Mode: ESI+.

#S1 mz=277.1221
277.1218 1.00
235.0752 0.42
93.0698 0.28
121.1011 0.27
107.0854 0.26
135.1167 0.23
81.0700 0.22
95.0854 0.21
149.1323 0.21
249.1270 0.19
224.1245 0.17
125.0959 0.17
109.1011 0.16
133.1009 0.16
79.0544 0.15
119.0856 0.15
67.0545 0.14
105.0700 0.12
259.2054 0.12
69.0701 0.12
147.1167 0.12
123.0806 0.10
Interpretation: Tentative composition C19H17O2+. The call may need more than this one scan. tR 5.1 min.
Ranked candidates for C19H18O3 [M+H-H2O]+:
- Tanshinone Iia, Cc1coc2c1C(=O)C(=O)c1c-2ccc2c1CCCC2(C)C: 0.15
- none of these: 0.85
Fragment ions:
- m/z 277.1218 C19H17O2+ precursor
- m/z 249.1270 C18H17O+ loss of CO
- m/z 235.0752 C16H11O2+ loss of C3H6
- m/z 123.0806 C8H11O+
- m/z 119.0856 C9H11+
- m/z 107.0854 C8H11+
- m/z 105.0700 C8H9+
- m/z 95.0854 C7H11+
- m/z 93.0698 C7H9+
- m/z 81.0700 C6H9+
- m/z 79.0544 C6H7+
- m/z 69.0701 C5H9+
- m/z 67.0545 C5H7+

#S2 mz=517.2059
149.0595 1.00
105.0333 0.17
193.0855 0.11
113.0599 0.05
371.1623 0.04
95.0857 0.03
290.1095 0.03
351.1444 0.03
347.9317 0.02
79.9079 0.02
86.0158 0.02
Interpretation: Tentative composition C27H33O10+. Class: Benzene and substituted derivatives. tR 6.3 min.
Ranked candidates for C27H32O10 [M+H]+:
- O=C(CCCC(=O)OCCOCCOC(=O)c1ccccc1)OCCOCCOC(=O)c1ccccc1 (in silico): 0.15
- CC(C)(C(=O)OCCOCCOC(=O)c1ccccc1)C(=O)OCCOCCOC(=O)c1ccccc1 (in silico): 0.03
- none of these: 0.82
Fragment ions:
- m/z 193.0855 C11H13O3+
- m/z 149.0595 C9H9O2+
- m/z 113.0599 C6H9O2+
- m/z 105.0333 C7H5O+

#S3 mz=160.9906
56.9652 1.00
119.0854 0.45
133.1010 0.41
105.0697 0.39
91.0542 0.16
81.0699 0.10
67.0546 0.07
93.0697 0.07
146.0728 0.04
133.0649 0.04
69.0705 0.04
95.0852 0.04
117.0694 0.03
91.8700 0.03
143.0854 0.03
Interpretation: No annotation. tR 6.4 min.

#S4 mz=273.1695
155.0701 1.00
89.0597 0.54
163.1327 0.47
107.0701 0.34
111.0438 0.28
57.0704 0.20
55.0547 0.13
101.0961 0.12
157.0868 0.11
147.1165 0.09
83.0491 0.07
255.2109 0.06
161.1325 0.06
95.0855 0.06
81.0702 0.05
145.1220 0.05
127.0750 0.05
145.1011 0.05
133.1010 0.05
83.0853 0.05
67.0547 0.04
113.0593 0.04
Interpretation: Tentative composition C14H25O5+. tR 6.4 min.
Ranked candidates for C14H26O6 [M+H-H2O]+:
- 6-[2-(2-butoxyethoxy)ethoxy]-6-oxohexanoic acid, CCCCOCCOCCOC(=O)CCCCC(=O)O: 0.14
- none of these: 0.86
Fragment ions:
- m/z 163.1327 C8H19O3+
- m/z 161.1325 C12H17+
- m/z 155.0701 C8H11O3+
- m/z 147.1165 C11H15+
- m/z 145.1220 C8H17O2+
- m/z 145.1011 C11H13+
- m/z 133.1010 C10H13+
- m/z 127.0750 C7H11O2+
- m/z 111.0438 C6H7O2+
- m/z 107.0701 C4H11O3+
- m/z 101.0961 C6H13O+
- m/z 95.0855 C7H11+
- m/z 89.0597 C4H9O2+
- m/z 83.0853 C6H11+
- m/z 83.0491 C5H7O+
- m/z 81.0702 C6H9+
- m/z 67.0547 C5H7+
- m/z 57.0704 C4H9+
- m/z 55.0547 C4H7+

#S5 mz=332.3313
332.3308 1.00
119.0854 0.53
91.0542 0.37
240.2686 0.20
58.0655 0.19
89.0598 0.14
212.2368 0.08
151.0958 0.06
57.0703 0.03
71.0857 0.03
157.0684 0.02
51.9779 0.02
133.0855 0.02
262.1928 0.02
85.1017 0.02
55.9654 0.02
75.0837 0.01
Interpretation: Tentative composition C23H42N+. tR 7.6 min.
Ranked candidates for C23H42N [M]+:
- dodecyl-[(4-ethylphenyl)methyl]-dimethylazanium, CCCCCCCCCCCC[N+](C)(C)Cc1ccc(CC)cc1: 0.27
- Benzyl-dimethyl-tetradecylammonium, CCCCCCCCCCCCCC[N+](C)(C)Cc1ccccc1: 0.08
- dodecyl-dimethyl-(1-phenylpropan-2-yl)azanium, CCCCCCCCCCCC[N+](C)(C)C(C)Cc1ccccc1: 0.06
- none of these: 0.59
Fragment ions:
- m/z 332.3308 C23H42N+ precursor
- m/z 240.2686 C16H34N+ loss of C7H8
- m/z 212.2368 C14H30N+
- m/z 119.0854 C9H11+
- m/z 91.0542 C7H7+
- m/z 71.0857 C5H11+
- m/z 58.0655 C3H8N+
- m/z 57.0703 C4H9+

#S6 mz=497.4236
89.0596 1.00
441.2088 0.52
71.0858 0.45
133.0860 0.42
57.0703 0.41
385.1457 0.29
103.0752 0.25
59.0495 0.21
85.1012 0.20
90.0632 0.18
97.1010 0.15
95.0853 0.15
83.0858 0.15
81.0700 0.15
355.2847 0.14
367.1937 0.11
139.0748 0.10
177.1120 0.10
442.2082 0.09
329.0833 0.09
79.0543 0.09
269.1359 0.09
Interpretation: Low-mass fragments fit 133.0860 C6H13O3+, 103.0752 C5H11O2+, 97.1010 C7H13+, 95.0853 C7H11+, 89.0596 C4H9O2+, 85.1012 C6H13+, 83.0858 C6H11+, 81.0700 C6H9+, 79.0543 C6H7+, 71.0858 C5H11+, 59.0495 C3H7O+, 57.0703 C4H9+. tR 7.9 min.

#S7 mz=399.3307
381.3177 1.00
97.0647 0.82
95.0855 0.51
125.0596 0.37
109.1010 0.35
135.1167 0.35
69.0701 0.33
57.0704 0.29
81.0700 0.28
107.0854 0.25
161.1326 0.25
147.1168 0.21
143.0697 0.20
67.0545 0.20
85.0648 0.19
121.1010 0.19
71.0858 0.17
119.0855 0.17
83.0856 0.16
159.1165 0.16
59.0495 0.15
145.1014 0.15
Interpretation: Low-mass fragments fit 161.1326 C12H17+, 159.1165 C12H15+, 147.1168 C11H15+, 145.1014 C11H13+, 143.0697 C7H11O3+, 135.1167 C10H15+, 125.0596 C7H9O2+, 121.1010 C9H13+, 119.0855 C9H11+, 109.1010 C8H13+, 107.0854 C8H11+, 97.0647 C6H9O+, 95.0855 C7H11+, 85.0648 C5H9O+, 83.0856 C6H11+, 81.0700 C6H9+, 71.0858 C5H11+, 69.0701 C5H9+, 67.0545 C5H7+, 59.0495 C3H7O+, 57.0704 C4H9+. tR 8.2 min.

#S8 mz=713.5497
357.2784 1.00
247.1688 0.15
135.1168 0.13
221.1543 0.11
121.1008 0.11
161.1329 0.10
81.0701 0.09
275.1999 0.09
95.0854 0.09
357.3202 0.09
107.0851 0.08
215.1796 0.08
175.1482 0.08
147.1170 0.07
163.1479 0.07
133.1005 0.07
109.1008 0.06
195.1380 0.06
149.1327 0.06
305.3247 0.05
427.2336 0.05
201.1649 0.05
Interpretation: The ion at 357.2784 would be the monomer if this is a proton-bound dimer. Candidate ion formulas, none certain: C48H73O4+ 0.53. Top candidate: [M+H]+ of C48H72O4. If C48H73O4+: fragment formulas: 357.2784 C24H37O2+, 275.1999 C18H27O2+, 247.1688 C16H23O2+, 221.1543 C14H21O2+, 215.1796 C16H23+, 195.1380 C12H19O2+, 175.1482 C13H19+, 163.1479 C12H19+, 161.1329 C12H17+, 149.1327 C11H17+, 147.1170 C11H15+, 135.1168 C10H15+, 133.1005 C10H13+, 121.1008 C9H13+, 109.1008 C8H13+, 107.0851 C8H11+, 95.0854 C7H11+, 81.0701 C6H9+. tR 8.6 min.

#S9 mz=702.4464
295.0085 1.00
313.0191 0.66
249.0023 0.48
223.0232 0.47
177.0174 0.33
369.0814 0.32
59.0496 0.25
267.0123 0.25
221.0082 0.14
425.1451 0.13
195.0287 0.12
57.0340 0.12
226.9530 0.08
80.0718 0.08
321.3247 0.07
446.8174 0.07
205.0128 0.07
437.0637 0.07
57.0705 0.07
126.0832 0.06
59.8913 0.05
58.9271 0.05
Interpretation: Low-mass fragments fit 59.0496 C3H7O+, 57.0340 C3H5O+. tR 9.0 min.

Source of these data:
Source given for the study: environmental samples
Acquired on: Q Exactive
Method: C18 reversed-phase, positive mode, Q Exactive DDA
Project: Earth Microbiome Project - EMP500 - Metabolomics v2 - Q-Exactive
